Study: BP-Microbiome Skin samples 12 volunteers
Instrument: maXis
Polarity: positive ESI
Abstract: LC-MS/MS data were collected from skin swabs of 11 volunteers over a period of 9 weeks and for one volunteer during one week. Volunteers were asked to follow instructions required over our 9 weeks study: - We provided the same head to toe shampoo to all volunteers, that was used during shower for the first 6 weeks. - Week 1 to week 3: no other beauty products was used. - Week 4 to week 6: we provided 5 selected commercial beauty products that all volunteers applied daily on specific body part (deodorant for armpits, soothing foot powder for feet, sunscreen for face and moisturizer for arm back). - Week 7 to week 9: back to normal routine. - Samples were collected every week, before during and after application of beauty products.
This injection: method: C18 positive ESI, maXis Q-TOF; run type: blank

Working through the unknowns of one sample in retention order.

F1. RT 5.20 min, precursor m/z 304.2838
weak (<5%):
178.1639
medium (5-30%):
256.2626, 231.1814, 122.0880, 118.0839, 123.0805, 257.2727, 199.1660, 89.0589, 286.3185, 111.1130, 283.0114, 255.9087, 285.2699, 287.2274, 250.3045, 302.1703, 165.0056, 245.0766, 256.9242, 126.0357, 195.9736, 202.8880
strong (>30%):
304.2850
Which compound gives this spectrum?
Ion formula probably C17H38NO3+. A better scan would help confirm this.

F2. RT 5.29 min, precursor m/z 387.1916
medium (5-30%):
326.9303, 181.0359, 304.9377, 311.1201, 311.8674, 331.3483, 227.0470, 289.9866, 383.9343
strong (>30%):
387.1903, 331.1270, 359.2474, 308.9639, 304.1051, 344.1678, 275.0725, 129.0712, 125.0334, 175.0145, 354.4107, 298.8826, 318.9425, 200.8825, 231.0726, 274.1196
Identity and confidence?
Ion formula probably C21H27N2O5+. A better scan would help confirm this. Some main peaks are unassigned, so the spectrum may be mixed.

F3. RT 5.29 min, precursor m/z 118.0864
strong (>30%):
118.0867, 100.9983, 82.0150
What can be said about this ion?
Ion formula probably C5H12NO2+.

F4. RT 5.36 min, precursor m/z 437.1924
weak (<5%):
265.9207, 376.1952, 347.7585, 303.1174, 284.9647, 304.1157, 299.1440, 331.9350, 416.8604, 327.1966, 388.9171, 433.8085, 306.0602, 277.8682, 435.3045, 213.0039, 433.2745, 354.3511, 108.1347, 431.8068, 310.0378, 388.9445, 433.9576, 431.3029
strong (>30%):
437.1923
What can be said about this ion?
Ion formula probably C24H30NaO6+. This ion alone may not settle the call.

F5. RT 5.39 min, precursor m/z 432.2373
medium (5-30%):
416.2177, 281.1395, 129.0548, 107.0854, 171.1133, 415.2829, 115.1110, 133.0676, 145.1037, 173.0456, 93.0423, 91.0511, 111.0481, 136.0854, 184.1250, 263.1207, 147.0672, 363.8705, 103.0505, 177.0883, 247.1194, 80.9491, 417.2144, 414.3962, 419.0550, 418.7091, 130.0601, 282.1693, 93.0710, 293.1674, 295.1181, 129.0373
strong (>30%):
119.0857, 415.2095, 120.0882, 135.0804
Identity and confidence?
Ion formula probably C24H34NO6+. (p = 0.81).
Peak formulas, by exact mass: 415.2095 = C24H31O6+ (NH3 lost); 295.1181 = C15H19O6+; 282.1693 = C15H24NO4+; 281.1395 = C15H21O5+; 173.0456 = C7H9O5+; 135.0804 = C9H11O+; 129.0548 = C6H9O3+; 119.0857 = C9H11+; 115.1110 = C7H15O+; 107.0854 = C8H11+; 93.0710 = C7H9+

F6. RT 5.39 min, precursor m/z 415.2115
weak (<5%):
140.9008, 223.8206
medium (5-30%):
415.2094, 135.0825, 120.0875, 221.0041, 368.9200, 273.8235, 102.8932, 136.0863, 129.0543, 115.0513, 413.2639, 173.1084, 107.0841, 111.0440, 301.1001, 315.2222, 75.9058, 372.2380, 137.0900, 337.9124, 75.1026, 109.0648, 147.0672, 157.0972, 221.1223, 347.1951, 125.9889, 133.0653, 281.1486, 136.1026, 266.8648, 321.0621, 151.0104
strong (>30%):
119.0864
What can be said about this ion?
Ion C22H32NaO6+, likely [M+Na]+ of C22H32O6; structure open. (p = 0.80).
Peak formulas, by exact mass: 415.2094 = C22H32NaO6+ (precursor); 281.1486 = C17H22NaO2+; 221.0041 = C8H6NaO6+; 133.0653 = C9H9O+; 129.0543 = C6H9O3+; 119.0864 = C9H11+; 111.0440 = C6H7O2+; 109.0648 = C7H9O+
Possible structures for C22H32O6 [M+Na]+ (probability): CC(=O)OCC(=CC(=O)O)CCC1C(C=O)=CC(O)C2C(C)(C)CCCC12C, p=0.35; none of these, p=0.65

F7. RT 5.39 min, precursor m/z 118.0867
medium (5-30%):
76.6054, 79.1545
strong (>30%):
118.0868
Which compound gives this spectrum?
Ion formula probably C5H12NO2+. A better scan would help confirm this.

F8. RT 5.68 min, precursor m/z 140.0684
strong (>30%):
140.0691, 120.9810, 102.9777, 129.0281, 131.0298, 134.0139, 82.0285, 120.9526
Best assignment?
Ion formula probably C5H11NNaO2+. This ion alone may not settle the call. Some main peaks are unassigned, so the spectrum may be mixed.

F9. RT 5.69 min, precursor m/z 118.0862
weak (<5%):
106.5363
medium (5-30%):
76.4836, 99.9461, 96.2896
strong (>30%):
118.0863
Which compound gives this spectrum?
Composition C5H12NO2+; not identified further. A better scan would help confirm this.

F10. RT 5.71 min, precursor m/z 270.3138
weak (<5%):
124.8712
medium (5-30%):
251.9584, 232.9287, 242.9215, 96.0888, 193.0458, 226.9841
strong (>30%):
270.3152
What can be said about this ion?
Ion formula probably C18H40N+. A better scan would help confirm this.

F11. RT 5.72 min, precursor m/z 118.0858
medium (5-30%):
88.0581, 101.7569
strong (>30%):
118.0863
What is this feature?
Ion formula probably C5H12NO2+. A better scan would help confirm this.

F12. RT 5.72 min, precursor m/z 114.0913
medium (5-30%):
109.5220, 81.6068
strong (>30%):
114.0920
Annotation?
Composition C6H12NO+; not identified further. A better scan would help confirm this.

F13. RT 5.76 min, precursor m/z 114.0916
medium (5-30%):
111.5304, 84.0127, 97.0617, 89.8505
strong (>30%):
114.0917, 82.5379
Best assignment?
Ion formula probably C6H12NO+. A better scan would help confirm this.

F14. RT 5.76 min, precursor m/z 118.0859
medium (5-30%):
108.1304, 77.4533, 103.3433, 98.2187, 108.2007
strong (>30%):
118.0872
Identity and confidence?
Ion formula probably C5H12NO2+. A better scan would help confirm this.

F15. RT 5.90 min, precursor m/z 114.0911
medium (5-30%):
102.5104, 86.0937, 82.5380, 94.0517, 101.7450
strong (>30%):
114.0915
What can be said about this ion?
Composition C6H12NO+; not identified further.

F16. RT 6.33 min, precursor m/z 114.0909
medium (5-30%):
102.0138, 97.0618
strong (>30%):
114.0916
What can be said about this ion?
Ion formula probably C6H12NO+. A better scan would help confirm this.
